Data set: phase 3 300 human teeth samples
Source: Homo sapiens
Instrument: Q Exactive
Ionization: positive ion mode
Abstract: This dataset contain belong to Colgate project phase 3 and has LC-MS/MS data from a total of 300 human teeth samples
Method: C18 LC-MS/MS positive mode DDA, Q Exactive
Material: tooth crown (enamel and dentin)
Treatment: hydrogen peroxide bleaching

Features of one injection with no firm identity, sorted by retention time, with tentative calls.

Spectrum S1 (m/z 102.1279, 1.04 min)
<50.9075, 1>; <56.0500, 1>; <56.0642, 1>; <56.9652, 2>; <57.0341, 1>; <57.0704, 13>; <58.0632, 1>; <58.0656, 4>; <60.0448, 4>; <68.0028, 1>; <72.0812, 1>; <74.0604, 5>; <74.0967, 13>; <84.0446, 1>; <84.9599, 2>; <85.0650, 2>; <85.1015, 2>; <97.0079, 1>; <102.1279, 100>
[M+H]+ of C6H15N; best candidate, uncertain: Triethylamine, CCN(CC)CC. Class: Organonitrogen compounds. A better scan would help confirm this.
Fragment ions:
102.1279 C6H16N+ precursor
85.1015 C6H13+ loss of NH3
74.0967 C4H12N+ loss of C2H4
72.0812 C4H10N+ loss of C2H6
58.0656 C3H8N+ loss of C3H8
57.0704 C4H9+ loss of C2H7N
Candidates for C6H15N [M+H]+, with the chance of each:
64% Triethylamine, CCN(CC)CC
3% N,N-dimethylbutylamine, CCCCN(C)C
33% other

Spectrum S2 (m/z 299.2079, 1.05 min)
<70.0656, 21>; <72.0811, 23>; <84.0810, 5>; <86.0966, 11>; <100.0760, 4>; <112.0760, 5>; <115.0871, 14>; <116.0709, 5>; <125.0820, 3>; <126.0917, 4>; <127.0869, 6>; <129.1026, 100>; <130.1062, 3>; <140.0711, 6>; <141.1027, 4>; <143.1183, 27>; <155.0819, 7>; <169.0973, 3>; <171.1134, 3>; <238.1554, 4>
Ion C14H27N4O3+, likely [M+H]+ of C14H26N4O3; structure open.
Fragment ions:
238.1554 C12H20N3O2+ loss of C2H7NO
155.0819 C7H11N2O2+
143.1183 C7H15N2O+
140.0711 C7H10NO2+
129.1026 C6H13N2O+
127.0869 C6H11N2O+
116.0709 C5H10NO2+
115.0871 C5H11N2O+
112.0760 C6H10NO+
86.0966 C5H12N+
84.0810 C5H10N+
72.0811 C4H10N+
70.0656 C4H8N+

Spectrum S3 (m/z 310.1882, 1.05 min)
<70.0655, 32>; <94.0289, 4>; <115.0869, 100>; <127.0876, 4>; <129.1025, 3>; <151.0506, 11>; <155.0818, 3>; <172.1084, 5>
Small ions: 172.1084 C7H14N3O2+, 115.0869 C5H11N2O+, 70.0655 C4H8N+. Possible markers: 70.0655 (proline immonium). Tentative formulas, best first: C14H24N5O3+ (score 0.13, explains 89%).

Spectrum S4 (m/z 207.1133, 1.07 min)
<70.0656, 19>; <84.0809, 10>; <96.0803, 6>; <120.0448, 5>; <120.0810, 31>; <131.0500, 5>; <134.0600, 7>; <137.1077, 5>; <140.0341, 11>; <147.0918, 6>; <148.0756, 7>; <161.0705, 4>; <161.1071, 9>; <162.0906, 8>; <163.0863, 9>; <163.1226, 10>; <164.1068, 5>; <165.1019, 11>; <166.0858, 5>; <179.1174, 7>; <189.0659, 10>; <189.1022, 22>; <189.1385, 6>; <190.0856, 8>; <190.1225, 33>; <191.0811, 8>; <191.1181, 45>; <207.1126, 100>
Ion formula C11H15N2O2+; adduct and structure open.
Fragment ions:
207.1126 C11H15N2O2+ precursor
191.0811 C10H11N2O2+ loss of CH4
189.1022 C11H13N2O+ loss of H2O
166.0858 C9H12NO2+ loss of C2H3N
165.1019 C9H13N2O+ loss of C2H2O
164.1068 C10H14NO+ loss of HNCO
163.1226 C10H15N2+ loss of CO2
163.0863 C9H11N2O+ loss of C2H4O
161.1071 C10H13N2+ loss of CH2O2
161.0705 C9H9N2O+ loss of C2H6O
148.0756 C9H10NO+ loss of C2H5NO
147.0918 C9H11N2+ loss of C2H4O2
137.1077 C8H13N2+ loss of C3H2O2
134.0600 C8H8NO+ loss of C3H7NO
131.0500 C9H7O+ loss of C2H8N2O
120.0810 C8H10N+ loss of C3H5NO2
120.0448 C7H6NO+ loss of C4H9NO
96.0803 C6H10N+
84.0809 C5H10N+
70.0656 C4H8N+

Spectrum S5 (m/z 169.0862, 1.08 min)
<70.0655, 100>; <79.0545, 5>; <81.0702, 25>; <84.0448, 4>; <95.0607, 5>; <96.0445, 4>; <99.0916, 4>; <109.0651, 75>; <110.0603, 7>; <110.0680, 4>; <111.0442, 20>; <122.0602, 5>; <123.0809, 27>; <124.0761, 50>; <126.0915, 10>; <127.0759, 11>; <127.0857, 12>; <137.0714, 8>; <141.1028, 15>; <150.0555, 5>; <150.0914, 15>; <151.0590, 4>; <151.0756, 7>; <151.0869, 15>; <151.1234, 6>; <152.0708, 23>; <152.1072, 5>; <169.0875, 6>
Losses from the precursor: C2H2O to 127.0759, CH2O2 to 123.0809, C2H4O2 to 109.0651. Small ions: 137.0714 C7H9N2O+, 127.0759 C7H11O2+, 124.0761 C7H10NO+, 123.0809 C8H11O+, 111.0442 C6H7O2+, 110.0603 C6H8NO+, 109.0651 C7H9O+, 81.0702 C6H9+.

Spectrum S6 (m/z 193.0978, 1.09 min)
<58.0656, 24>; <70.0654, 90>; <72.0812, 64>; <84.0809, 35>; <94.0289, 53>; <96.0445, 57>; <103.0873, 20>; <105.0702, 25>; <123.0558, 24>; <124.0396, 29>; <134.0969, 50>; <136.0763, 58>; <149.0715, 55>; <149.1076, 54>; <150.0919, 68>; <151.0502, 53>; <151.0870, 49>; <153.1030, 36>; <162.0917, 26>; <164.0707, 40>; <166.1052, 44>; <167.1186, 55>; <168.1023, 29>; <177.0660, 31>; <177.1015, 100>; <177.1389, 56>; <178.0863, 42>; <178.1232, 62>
Ion formula probably C10H13N2O2+. A better scan would help confirm this.
Fragment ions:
177.0660 C9H9N2O2+ loss of CH4
164.0707 C9H10NO2+ loss of CH3N
151.0870 C8H11N2O+ loss of C2H2O
151.0502 C7H7N2O2+ loss of C3H6
150.0919 C9H12NO+ loss of HNCO
149.1076 C9H13N2+ loss of CO2
149.0715 C8H9N2O+ loss of C2H4O
136.0763 C8H10NO+ loss of C2H3NO
134.0969 C9H12N+ loss of CHNO2
124.0396 C6H6NO2+ loss of C4H7N
123.0558 C6H7N2O+ loss of C4H6O
105.0702 C8H9+ loss of C2H4N2O2
96.0445 C5H6NO+ loss of C5H7NO
94.0289 C5H4NO+ loss of C5H9NO
84.0809 C5H10N+
72.0812 C4H10N+
70.0654 C4H8N+
58.0656 C3H8N+
Candidates, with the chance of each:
9% O=C1C2CCCN2C(=O)C2=CCCN12 as [M+H]+ (in silico)
3% Pelopurin A, O=C1C2CCCN2C(=O)C2(O)CCCN12 as [M+H-H2O]+
88% other

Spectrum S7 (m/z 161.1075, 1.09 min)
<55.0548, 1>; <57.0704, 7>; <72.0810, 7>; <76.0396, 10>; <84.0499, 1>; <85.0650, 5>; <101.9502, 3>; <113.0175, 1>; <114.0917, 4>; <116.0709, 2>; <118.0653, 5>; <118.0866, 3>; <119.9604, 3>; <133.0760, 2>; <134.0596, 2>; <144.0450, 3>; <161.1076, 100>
Ion C10H13N2+, likely [M+H]+ of C10H12N2; structure open.

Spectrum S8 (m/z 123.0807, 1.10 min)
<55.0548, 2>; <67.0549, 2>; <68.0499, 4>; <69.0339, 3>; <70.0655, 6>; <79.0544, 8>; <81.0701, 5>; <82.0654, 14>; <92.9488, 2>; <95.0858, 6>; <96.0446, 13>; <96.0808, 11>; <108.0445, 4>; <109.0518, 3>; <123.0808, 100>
Losses from the precursor: CO to 95.0858, C2H2O to 81.0701. Small ions: 95.0858 C7H11+, 82.0654 C5H8N+, 81.0701 C6H9+, 79.0544 C6H7+, 69.0339 C4H5O+, 68.0499 C4H6N+, 67.0549 C5H7+, 55.0548 C4H7+.
